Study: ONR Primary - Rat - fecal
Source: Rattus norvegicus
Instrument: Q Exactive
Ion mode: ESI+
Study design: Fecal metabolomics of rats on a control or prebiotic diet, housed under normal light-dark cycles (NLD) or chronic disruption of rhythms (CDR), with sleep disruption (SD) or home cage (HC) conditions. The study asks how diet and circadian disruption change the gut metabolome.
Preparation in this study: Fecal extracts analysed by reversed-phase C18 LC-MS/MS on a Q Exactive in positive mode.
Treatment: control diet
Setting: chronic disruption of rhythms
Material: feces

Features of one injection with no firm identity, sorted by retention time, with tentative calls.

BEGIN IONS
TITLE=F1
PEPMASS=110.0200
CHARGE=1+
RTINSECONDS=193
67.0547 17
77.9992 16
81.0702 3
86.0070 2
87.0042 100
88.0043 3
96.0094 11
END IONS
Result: Probably not a sample metabolite as such: magnesium adduct ion, MgC2H4N3O+. A better scan would help confirm this.

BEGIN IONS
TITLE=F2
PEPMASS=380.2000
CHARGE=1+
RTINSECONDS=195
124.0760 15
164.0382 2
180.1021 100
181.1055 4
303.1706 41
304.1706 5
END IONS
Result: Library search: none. Ranked ion formulas (unconfirmed): C19H30N3O3S+ (95% of fragment height). The first would be C19H29N3O3S as [M+H]+. Assuming C19H30N3O3S+: main product ions: 304.1706 C13H26N3O3S+, 303.1706 C17H23N2O3+, 180.1021 C10H14NO2+, 124.0760 C7H10NO+.

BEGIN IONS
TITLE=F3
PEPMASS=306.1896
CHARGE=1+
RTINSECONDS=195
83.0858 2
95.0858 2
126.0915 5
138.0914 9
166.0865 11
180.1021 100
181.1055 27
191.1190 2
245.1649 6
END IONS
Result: Ion formula probably C17H25N2O3+. What was isolated is the M+1 isotope of that ion.

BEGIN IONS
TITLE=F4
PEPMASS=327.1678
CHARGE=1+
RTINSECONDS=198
148.0735 38 C7H11NNaO+
184.0736 5 C10H11NNaO+
202.0841 100 C10H13NNaO2+
203.0871 5
327.1667 14 C17H24N2NaO3+ (precursor)
END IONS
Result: Ion formula probably C17H24N2NaO3+.

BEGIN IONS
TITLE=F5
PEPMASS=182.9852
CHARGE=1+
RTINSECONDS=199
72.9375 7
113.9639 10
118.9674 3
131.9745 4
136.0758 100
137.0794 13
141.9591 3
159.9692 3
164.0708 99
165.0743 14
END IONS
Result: Probably not a sample metabolite as such: iron adduct ion, FeC5H7N2O2+. A better scan would help confirm this.

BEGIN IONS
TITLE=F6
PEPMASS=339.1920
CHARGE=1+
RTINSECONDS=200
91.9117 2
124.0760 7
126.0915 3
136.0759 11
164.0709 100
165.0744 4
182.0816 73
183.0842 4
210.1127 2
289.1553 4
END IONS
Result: Ion formula probably C20H28NaO3+. Another ion of the same compound would help confirm this. Some main peaks are unassigned, so the spectrum may be mixed.

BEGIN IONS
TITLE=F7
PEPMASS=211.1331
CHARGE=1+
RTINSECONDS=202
55.0548 38 C4H7+
81.0702 49 C6H9+
83.0858 73 C6H11+
88.9529 13
123.1169 14 C9H15+ (C3H4O3 lost)
126.0916 100
128.9507 39
146.9611 26
147.1168 69 C11H15+ (CH2O2 + H2O lost)
194.1178 37
END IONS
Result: Ion formula C12H19O3+; adduct and structure open.

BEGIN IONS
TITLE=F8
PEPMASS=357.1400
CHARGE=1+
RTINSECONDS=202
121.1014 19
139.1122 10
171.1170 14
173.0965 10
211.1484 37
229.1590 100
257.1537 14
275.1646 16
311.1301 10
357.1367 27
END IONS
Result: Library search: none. No confident formula. Low-mass fragments fit 139.1122 C9H15O+, 121.1014 C9H13+.

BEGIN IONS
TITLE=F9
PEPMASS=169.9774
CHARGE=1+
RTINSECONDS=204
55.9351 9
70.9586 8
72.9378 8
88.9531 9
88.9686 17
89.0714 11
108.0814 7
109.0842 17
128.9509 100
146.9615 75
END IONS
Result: Likely inorganic or metal-containing ion.

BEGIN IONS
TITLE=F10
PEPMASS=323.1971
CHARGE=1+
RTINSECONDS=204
66.9961 4
91.9124 7
108.0808 76 C7H10N+
140.0047 4
150.0918 5 C9H12NO+
152.9758 4
156.1021 9 C8H14NO2+
168.1023 100 C9H14NO2+
169.7946 5
180.1022 20 C10H14NO2+
END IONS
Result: Ion formula probably C17H27N2O4+. Another ion of the same compound would help confirm this.

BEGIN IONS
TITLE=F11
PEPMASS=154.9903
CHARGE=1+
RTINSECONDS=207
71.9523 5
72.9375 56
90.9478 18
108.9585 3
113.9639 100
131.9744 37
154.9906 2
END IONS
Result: Likely inorganic or metal-containing ion.

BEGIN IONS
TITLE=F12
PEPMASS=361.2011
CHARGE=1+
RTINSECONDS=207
85.0650 16 C5H9O+
148.0734 14
204.0641 100
209.1332 15 C16H17+
234.1098 12
237.1650 12 C18H21+
255.1746 12 C18H23O+
279.1741 13 C20H23O+ (CH6O4 lost)
301.1818 14 C19H25O3+ (C2H4O2 lost)
333.2053 67 C20H29O4+ (CO lost)
END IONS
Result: Ion formula probably C21H29O5+.

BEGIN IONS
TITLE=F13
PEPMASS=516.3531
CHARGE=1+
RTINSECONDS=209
50.8956 5
50.9112 5
137.8677 5
157.1009 6 C12H13+
232.0903 9
383.1540 7
409.2757 51
427.2862 100 C27H39O4+ (H11NO4 lost)
445.2970 27 C27H41O5+ (H9NO3 lost)
END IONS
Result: C27H50NO8+; most likely C27H46O8 as [M+NH4]+. No structure assigned. Likely class: Steroids and steroid derivatives.

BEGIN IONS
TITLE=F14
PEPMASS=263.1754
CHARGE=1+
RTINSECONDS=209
55.0548 6 C4H7+
83.0858 15 C6H11+
96.0809 100 C6H10N+
126.0915 27 C7H12NO+
138.0916 85 C8H12NO+
203.1072 6 C13H15O2+ (C2H8N2 lost)
221.1650 27 C13H21N2O+ (C2H2O lost)
222.1671 4
263.1764 30 C15H23N2O2+ (precursor)
END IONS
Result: Ion formula probably C15H23N2O2+.

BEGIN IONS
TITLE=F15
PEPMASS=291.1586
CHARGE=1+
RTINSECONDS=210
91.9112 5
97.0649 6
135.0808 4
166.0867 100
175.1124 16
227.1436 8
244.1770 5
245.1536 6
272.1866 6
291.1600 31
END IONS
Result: Ion formula probably C17H23O4+. A better scan would help confirm this. Some main peaks are unassigned, so the spectrum may be mixed.
